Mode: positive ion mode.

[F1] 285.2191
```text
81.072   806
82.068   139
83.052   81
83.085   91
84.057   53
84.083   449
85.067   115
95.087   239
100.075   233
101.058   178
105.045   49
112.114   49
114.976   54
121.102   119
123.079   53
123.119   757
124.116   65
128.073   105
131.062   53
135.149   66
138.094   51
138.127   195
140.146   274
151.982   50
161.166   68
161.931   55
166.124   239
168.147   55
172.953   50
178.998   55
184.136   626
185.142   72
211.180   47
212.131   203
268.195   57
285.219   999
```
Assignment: Unassigned. Elutes at 2.2 min.

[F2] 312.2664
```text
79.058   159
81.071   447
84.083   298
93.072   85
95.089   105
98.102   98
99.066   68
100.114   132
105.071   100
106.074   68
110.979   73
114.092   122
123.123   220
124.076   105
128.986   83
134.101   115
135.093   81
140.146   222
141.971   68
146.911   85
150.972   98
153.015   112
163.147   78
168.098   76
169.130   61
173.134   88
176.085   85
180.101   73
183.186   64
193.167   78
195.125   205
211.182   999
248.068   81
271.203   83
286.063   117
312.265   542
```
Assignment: Tentative formulas, best first: C17H34N3O2+ (45% of fragment height). Elutes at 2.3 min.

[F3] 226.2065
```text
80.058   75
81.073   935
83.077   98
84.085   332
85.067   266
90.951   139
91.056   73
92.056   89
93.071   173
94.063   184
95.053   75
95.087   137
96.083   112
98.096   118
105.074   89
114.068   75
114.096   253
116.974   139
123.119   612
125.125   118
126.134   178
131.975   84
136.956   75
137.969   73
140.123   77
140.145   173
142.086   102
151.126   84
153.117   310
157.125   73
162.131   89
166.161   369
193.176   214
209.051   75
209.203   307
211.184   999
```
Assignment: Not annotated. Elutes at 2.3 min.

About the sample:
Acquired on: maXis
Run type: blank
Study: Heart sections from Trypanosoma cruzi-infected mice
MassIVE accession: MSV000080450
